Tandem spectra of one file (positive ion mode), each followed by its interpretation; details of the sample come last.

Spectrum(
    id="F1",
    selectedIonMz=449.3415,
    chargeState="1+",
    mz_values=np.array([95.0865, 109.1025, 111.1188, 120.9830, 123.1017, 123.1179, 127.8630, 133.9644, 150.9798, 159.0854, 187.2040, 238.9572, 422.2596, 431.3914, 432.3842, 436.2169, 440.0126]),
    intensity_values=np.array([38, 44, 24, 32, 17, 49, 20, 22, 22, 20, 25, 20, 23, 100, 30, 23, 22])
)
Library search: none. Formula: undetermined. Low-mass fragments fit 123.1179 C9H15+, 109.1025 C8H13+, 95.0865 C7H11+. Elutes at 45.6 min.

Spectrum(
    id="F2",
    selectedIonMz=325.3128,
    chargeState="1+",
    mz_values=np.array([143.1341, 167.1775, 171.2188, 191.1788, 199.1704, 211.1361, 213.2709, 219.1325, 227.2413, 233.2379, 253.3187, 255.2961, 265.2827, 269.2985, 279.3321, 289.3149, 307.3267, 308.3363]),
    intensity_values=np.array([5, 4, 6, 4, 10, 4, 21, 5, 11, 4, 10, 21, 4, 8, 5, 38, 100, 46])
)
Composition C21H41O2+; not identified further. This scan alone may not settle the call. Much of the strong signal is not assigned to this ion. Elutes at 45.8 min.

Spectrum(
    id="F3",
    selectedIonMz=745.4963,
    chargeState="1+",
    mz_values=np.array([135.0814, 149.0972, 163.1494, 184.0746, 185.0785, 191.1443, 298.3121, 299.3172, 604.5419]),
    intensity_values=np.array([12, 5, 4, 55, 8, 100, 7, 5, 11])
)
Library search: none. Tentative formulas, best first: C35H75N2O10P2+ (score 0.15, explains 76%). Low-mass fragments fit 135.0814 C9H11O+. Elutes at 43.7 min.

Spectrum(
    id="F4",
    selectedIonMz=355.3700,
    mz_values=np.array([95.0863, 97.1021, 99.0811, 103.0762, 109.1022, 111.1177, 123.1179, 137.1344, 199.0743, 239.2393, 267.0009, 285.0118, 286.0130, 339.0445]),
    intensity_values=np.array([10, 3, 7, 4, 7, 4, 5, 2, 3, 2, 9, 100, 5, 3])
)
Reads as siloxane background ion. Elutes at 41.3 min.

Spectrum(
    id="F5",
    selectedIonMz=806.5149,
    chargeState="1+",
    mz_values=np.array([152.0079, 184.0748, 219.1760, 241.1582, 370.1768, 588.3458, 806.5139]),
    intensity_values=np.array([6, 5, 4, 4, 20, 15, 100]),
    assignment=["C3H3N3NaO3+", "C10H11NNaO+", "C15H23O+", "C15H22NaO+", "C18H25N3NaO4+", "", "precursor"]
)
[M+Na]+ of C48H69N3O6; a weak lead is CC(C)Cc1cc(Cn2c(=O)n(Cc3cc(CC(C)C)c(O)c(C(C)(C)C)c3)c(=O)n(Cc3cc(CC(C)C)c(O)c(C(C)(C)C)c3)c2=O)cc(C(C)(C)C)c1O or something close to it. Elutes at 47.8 min.
Structure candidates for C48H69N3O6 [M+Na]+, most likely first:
  Irganox 3114, CC(C)(C)c1cc(Cn2c(=O)n(Cc3cc(C(C)(C)C)c(O)c(C(C)(C)C)c3)c(=O)n(Cc3cc(C(C)(C)C)c(O)c(C(C)(C)C)c3)c2=O)cc(C(C)(C)C)c1O: 30%
  CC(C)Cc1cc(Cn2c(=O)n(Cc3cc(CC(C)C)c(O)c(C(C)(C)C)c3)c(=O)n(Cc3cc(CC(C)C)c(O)c(C(C)(C)C)c3)c2=O)cc(C(C)(C)C)c1O: 3%
  not listed: 67%

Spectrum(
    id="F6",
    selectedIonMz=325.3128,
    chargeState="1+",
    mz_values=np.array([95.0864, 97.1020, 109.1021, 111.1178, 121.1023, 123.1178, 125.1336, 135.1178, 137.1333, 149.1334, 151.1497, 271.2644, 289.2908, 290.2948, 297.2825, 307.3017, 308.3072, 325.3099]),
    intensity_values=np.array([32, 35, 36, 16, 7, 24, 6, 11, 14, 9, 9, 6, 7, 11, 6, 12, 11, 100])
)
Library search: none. Formula: undetermined. Precursor loses H2O to 307.3017, 2 H2O to 289.2908. Low-mass fragments fit 151.1497 C11H19+, 137.1333 C10H17+, 125.1336 C9H17+, 123.1178 C9H15+, 121.1023 C9H13+, 111.1178 C8H15+, 109.1021 C8H13+, 97.1020 C7H13+, 95.0864 C7H11+. Elutes at 45.8 min.

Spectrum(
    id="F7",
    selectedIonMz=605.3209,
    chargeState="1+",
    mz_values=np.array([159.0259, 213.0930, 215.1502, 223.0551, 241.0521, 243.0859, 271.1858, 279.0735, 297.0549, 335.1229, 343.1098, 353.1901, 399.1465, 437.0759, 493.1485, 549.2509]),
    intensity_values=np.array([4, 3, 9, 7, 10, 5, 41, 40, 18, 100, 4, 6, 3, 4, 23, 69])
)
Composition C33H51O6P2+; not identified further. This scan alone may not settle the call. Much of the strong signal is not assigned to this ion. Elutes at 42.5 min.

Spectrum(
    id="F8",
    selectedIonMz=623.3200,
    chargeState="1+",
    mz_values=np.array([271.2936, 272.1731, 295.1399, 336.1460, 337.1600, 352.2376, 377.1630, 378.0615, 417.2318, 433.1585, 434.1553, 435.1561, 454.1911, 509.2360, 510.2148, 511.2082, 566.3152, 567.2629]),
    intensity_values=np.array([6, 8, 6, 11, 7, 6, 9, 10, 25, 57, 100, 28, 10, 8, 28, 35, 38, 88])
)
Best ion formula, uncertain: C33H51O7P2+. What was isolated is the M+2 isotope of that ion. Elutes at 40.4 min.

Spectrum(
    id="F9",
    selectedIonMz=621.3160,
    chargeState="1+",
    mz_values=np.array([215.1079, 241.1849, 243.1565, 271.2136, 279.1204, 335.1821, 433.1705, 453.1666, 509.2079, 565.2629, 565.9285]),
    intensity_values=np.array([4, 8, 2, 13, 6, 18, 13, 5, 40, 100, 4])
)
Composition C33H51O7P2+; not identified further. This scan alone may not settle the call. Elutes at 47.3 min.

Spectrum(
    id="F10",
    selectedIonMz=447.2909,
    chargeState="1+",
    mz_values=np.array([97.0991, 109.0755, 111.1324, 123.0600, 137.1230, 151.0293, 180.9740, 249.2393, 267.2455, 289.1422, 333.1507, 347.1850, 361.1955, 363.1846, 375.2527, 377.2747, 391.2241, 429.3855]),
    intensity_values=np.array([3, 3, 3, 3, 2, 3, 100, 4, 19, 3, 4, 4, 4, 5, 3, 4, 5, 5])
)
Best ion formula, uncertain: C23H44O6P+. This scan alone may not settle the call. Much of the strong signal is not assigned to this ion. Elutes at 43.7 min.

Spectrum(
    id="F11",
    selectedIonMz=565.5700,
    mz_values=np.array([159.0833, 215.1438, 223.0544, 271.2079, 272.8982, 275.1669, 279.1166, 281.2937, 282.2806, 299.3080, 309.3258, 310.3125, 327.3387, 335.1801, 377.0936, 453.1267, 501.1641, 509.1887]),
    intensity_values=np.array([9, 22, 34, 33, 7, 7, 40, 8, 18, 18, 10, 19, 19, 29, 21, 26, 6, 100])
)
Best ion formula, uncertain: C36H73N2O2+. Elutes at 40.4 min.

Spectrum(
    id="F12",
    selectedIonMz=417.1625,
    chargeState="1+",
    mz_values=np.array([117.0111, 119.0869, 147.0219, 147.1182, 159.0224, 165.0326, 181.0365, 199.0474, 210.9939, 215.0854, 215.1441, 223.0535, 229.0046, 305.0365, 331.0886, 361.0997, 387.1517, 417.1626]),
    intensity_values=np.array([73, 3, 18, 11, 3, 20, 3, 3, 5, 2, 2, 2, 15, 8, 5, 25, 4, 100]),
    assignment=["", "", "C5H8O3P+", "C11H15+", "", "", "", "", "C5H9O5P2+", "", "", "", "C5H11O6P2+", "C11H15O6P2+", "C14H21O5P2+", "C15H23O6P2+", "C18H29O5P2+", "precursor"]
)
[M+H]+ of C19H30O6P2; a weak lead is CC(C)(C)c1ccc(OP2OCC3(COP(O)OC3)CO2)c(C(C)(C)C)c1 or something close to it. Elutes at 43.9 min.
Structure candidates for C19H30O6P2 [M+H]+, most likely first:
  CC(C)(C)c1ccc(OP2OCC3(COP(O)OC3)CO2)c(C(C)(C)C)c1: 35%
  CC(C)(C)c1cccc(C(C)(C)C)c1OP1OCC2(COP(O)OC2)CO1 (in silico): 3%
  not listed: 62%

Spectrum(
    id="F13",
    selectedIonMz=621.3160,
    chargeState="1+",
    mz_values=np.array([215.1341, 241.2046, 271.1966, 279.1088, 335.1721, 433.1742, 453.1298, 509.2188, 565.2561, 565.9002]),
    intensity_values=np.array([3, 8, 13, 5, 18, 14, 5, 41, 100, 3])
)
Composition C33H51O7P2+; not identified further. This scan alone may not settle the call. Elutes at 46.3 min.

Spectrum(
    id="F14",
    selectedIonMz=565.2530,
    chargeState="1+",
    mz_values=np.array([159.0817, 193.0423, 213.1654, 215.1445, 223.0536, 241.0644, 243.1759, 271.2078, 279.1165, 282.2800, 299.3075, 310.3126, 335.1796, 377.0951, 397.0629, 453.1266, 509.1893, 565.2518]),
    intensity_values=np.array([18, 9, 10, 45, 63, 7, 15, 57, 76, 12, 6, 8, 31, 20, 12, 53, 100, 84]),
    assignment=["C11H11O+", "", "C16H21+", "C15H19O+", "C11H12O3P+", "C11H14O4P+", "C17H23O+", "C19H27O+", "C15H20O3P+", "", "", "", "C19H28O3P+", "C15H23O7P2+", "C17H19O7P2+", "C21H27O7P2+", "C25H35O7P2+", "precursor"]
)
Best ion formula, uncertain: C29H43O7P2+. Elutes at 45.9 min.

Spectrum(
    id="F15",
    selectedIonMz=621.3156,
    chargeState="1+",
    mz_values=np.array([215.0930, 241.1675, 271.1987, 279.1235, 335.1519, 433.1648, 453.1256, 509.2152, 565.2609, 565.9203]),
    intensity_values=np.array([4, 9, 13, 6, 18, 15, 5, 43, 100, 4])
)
Composition C33H51O7P2+; not identified further. This scan alone may not settle the call. Elutes at 41.0 min.

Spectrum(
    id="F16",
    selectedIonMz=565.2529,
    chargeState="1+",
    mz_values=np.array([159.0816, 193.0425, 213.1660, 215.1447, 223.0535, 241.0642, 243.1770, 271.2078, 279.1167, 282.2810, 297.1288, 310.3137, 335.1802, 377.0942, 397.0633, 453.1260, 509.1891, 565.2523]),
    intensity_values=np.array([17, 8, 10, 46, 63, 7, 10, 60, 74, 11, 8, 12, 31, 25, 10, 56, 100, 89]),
    assignment=["C11H11O+", "", "C16H21+", "C15H19O+", "C11H12O3P+", "C11H14O4P+", "C17H23O+", "C19H27O+", "C15H20O3P+", "", "C22H17O+", "", "C19H28O3P+", "C15H23O7P2+", "C17H19O7P2+", "C21H27O7P2+", "C25H35O7P2+", "precursor"]
)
Best ion formula, uncertain: C29H43O7P2+. Elutes at 44.9 min.

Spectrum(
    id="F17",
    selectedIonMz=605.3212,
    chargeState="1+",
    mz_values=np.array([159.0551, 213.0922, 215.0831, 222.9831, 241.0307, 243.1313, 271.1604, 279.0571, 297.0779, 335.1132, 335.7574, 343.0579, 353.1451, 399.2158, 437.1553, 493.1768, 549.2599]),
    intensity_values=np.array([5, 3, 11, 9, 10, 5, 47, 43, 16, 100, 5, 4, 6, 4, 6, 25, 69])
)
Composition C33H51O6P2+; not identified further. This scan alone may not settle the call. Much of the strong signal is not assigned to this ion. Elutes at 46.7 min.

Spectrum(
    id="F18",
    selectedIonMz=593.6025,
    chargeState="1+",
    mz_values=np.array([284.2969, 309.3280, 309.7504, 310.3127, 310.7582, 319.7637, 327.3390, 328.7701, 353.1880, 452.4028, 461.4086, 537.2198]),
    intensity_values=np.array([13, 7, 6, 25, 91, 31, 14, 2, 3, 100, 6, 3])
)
Best ion formula, uncertain: C38H77N2O2+. Much of the strong signal is not assigned to this ion. Elutes at 39.8 min.

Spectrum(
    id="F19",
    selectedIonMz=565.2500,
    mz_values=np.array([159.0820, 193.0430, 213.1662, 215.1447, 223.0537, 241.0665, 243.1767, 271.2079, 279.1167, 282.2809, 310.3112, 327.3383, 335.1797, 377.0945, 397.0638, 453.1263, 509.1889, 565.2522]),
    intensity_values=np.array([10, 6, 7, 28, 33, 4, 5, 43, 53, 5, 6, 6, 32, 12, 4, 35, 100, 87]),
    assignment=["C11H11O+", "", "C16H21+", "C15H19O+", "C11H12O3P+", "", "C17H23O+", "C19H27O+", "C15H20O3P+", "", "", "", "C19H28O3P+", "C15H23O7P2+", "C17H19O7P2+", "C21H27O7P2+", "C25H35O7P2+", "precursor"]
)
Best ion formula, uncertain: C29H43O7P2+. Elutes at 41.5 min.

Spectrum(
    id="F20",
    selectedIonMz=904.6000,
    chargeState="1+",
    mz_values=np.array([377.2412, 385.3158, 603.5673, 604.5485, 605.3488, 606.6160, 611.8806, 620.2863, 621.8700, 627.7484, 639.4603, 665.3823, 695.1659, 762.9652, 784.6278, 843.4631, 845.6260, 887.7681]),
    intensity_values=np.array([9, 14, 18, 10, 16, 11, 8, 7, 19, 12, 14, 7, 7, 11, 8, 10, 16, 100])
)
Best ion formula, uncertain: C47H87NO13P+. Much of the strong signal is not assigned to this ion. Elutes at 43.5 min.

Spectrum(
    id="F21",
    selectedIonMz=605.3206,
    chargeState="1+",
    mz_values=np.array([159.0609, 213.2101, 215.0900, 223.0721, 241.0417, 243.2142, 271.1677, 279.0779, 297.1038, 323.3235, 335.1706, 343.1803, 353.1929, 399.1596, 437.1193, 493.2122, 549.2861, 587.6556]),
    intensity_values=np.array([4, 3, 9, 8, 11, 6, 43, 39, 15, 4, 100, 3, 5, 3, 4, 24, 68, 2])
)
Composition C33H51O6P2+; not identified further. This scan alone may not settle the call. Elutes at 44.5 min.

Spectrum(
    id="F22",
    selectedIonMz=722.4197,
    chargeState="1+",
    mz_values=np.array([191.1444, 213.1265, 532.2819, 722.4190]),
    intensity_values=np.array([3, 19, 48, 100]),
    assignment=["C13H19O+", "C13H18NaO+", "C29H39N3NaO5+", "precursor"]
)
C42H57N3NaO6+; most likely C42H57N3O6 as [M+Na]+. No structure assigned. Elutes at 43.6 min.
Structure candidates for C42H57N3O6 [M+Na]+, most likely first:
  Antioxidant TH-1790, Cc1cc(C(C)(C)C)c(O)c(C)c1Cn1c(=O)n(Cc2c(C)cc(C(C)(C)C)c(O)c2C)c(=O)n(Cc2c(C)cc(C(C)(C)C)c(O)c2C)c1=O: 30%
  CCc1cc(Cn2c(=O)n(Cc3cc(CC)c(O)c(C(C)(C)C)c3)c(=O)n(Cc3cc(CC)c(O)c(C(C)(C)C)c3)c2=O)cc(C(C)(C)C)c1O: 4%
  CC(C)c1cc(Cn2c(=O)n(Cc3cc(C(C)C)c(O)c(C(C)C)c3)c(=O)n(Cc3cc(C(C)C)c(O)c(C(C)C)c3)c2=O)cc(C(C)C)c1O: 4%
  not listed: 62%

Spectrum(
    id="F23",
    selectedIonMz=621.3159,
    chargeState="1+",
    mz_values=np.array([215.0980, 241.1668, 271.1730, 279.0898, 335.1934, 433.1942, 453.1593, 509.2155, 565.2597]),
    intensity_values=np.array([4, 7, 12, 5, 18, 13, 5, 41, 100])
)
Composition C33H51O7P2+; not identified further. This scan alone may not settle the call. Elutes at 43.1 min.

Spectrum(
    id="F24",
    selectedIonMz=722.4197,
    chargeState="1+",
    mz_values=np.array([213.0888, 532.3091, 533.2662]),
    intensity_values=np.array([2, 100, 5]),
    assignment=["", "", "C29H38N2NaO6+"]
)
[M+Na]+ of C42H57N3O6; best candidate, uncertain: Antioxidant TH-1790, Cc1cc(C(C)(C)C)c(O)c(C)c1Cn1c(=O)n(Cc2c(C)cc(C(C)(C)C)c(O)c2C)c(=O)n(Cc2c(C)cc(C(C)(C)C)c(O)c2C)c1=O. This scan alone may not settle the call. Elutes at 43.6 min.
Structure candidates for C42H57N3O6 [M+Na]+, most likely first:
  Antioxidant TH-1790, Cc1cc(C(C)(C)C)c(O)c(C)c1Cn1c(=O)n(Cc2c(C)cc(C(C)(C)C)c(O)c2C)c(=O)n(Cc2c(C)cc(C(C)(C)C)c(O)c2C)c1=O: 53%
  CCc1cc(Cn2c(=O)n(Cc3cc(CC)c(O)c(C(C)(C)C)c3)c(=O)n(Cc3cc(CC)c(O)c(C(C)(C)C)c3)c2=O)cc(C(C)(C)C)c1O: 3%
  CC(C)c1cc(Cn2c(=O)n(Cc3cc(C(C)C)c(O)c(C(C)C)c3)c(=O)n(Cc3cc(C(C)C)c(O)c(C(C)C)c3)c2=O)cc(C(C)C)c1O: 3%
  not listed: 41%

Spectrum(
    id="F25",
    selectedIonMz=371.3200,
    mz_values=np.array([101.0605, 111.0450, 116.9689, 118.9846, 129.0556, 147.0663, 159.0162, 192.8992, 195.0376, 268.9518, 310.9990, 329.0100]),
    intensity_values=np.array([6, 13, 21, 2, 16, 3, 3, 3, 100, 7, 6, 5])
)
Composition C22H43O4+; not identified further. Much of the strong signal is not assigned to this ion. Elutes at 44.1 min.

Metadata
Source: Mus musculus
MS platform: LTQ Orbitrap Velos
Preparation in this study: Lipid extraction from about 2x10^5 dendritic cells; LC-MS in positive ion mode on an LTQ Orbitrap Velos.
Run details: treatment: West Nile virus wild type (WNV-NY); material: dendritic cells; time: 8 h; method: lipidomics, positive mode, LTQ Orbitrap Velos
Study: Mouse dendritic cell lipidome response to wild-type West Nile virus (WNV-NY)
